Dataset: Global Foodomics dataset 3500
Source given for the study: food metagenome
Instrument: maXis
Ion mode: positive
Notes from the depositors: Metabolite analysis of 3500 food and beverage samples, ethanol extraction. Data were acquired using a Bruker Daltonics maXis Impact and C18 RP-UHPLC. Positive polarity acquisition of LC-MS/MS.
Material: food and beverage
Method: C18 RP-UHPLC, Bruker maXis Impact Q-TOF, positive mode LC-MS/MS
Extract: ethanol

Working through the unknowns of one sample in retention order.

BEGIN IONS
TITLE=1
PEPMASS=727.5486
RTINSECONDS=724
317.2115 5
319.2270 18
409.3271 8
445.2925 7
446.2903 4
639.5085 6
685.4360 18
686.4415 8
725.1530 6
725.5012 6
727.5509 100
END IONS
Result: Ion formula probably C43H76NaO7+.

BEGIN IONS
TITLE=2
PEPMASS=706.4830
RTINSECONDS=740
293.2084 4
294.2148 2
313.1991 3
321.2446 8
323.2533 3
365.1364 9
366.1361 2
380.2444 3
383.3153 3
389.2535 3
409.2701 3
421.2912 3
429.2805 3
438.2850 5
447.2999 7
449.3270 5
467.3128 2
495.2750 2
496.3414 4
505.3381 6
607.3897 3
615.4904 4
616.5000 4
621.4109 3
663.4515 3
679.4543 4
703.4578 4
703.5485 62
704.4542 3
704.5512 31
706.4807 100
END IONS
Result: Ion formula probably C40H69NO7P+. This scan alone may not settle the call.

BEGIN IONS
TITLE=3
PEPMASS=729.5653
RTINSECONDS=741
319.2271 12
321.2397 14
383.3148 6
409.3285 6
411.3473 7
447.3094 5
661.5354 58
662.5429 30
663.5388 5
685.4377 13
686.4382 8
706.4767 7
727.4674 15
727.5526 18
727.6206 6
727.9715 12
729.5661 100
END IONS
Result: Ion formula probably C43H78NaO7+. This scan alone may not settle the call.

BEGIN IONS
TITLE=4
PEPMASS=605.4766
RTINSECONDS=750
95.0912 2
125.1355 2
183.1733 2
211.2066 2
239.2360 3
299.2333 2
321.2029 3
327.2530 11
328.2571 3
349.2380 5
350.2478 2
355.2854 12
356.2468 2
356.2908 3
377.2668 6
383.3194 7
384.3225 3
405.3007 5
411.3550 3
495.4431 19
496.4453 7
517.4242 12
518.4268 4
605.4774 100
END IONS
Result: Ion formula probably C35H66NaO6+.
Assigned peaks: 211.2066 C14H27O+; 349.2380 C19H34NaO4+; 377.2668 C21H38NaO4+; 383.3194 C23H43O4+; 405.3007 C23H42NaO4+; 517.4242 C31H58NaO4+ (loss of C4H8O2); 605.4774 C35H66NaO6+ precursor

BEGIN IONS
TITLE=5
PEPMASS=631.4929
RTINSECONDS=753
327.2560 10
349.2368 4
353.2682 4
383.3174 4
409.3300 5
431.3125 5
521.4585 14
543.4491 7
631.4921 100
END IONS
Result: Ion formula probably C37H68NaO6+.
Assigned peaks: 327.2560 C19H35O4+; 349.2368 C19H34NaO4+; 353.2682 C19H38NaO4+; 383.3174 C23H43O4+; 409.3300 C23H46NaO4+; 631.4921 C37H68NaO6+ precursor

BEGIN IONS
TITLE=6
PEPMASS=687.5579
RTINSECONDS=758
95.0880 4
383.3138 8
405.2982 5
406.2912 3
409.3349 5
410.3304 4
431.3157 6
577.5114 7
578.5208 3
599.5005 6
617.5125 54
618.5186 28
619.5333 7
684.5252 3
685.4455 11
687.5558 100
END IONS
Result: Ion formula probably C41H76NaO6+. This scan alone may not settle the call. (p = 0.67).
Assigned peaks: 383.3138 C21H44NaO4+; 405.2982 C23H42NaO4+; 409.3349 C25H45O4+; 431.3157 C25H44NaO4+; 617.5125 C37H70NaO5+ (loss of C4H6O); 687.5558 C41H76NaO6+ precursor

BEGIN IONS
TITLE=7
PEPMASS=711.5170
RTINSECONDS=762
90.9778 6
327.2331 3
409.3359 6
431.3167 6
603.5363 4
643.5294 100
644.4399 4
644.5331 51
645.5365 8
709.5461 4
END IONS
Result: Ion formula probably C42H72NaO7+. Another ion of the same compound would help confirm this. (p = 0.52)

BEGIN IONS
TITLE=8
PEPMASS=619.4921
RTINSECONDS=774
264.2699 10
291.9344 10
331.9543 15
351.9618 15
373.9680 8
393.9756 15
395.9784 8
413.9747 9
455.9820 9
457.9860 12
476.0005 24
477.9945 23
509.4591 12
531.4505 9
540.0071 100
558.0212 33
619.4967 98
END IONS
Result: The ion is C36H68NaO6+. This scan alone may not settle the call. Much of the strong signal is not assigned to this ion.

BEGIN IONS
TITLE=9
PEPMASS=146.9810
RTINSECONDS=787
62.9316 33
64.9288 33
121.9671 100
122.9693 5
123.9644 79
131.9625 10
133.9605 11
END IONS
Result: Likely inorganic or metal-containing ion. (p = 0.80)

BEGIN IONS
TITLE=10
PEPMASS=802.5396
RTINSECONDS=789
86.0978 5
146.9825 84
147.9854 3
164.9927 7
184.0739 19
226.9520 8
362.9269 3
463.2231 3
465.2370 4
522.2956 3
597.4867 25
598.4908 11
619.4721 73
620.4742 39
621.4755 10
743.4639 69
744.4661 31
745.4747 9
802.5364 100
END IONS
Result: Likely formula C44H78NO8P ([M+Na]+, ion C44H78NNaO8P+). (p = 0.90).
Assigned peaks: 86.0978 C5H12N+; 146.9825 C2H5NaO4P+; 164.9927 C2H7NaO5P+; 743.4639 C41H69NaO8P+ (loss of C3H9N); 802.5364 C44H78NNaO8P+ precursor

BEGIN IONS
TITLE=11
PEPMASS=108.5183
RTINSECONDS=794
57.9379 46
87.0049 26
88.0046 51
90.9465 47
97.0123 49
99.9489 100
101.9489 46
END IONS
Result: Likely inorganic or metal-containing ion. This scan alone may not settle the call. (p = 0.78)

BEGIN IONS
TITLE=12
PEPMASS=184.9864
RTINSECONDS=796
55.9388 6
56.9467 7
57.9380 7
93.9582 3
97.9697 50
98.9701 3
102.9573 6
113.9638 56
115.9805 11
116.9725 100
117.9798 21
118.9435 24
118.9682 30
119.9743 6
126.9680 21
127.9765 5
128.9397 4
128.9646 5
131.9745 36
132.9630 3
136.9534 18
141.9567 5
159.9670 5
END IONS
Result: Likely inorganic or metal-containing ion. This scan alone may not settle the call. (p = 0.54)

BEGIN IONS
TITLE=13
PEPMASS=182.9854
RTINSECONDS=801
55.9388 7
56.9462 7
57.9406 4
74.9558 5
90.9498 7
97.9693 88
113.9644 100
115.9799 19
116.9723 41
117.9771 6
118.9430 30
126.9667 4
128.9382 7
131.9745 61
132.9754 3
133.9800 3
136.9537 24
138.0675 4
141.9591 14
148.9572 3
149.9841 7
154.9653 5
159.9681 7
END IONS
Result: Likely inorganic or metal-containing ion. (p = 0.80)
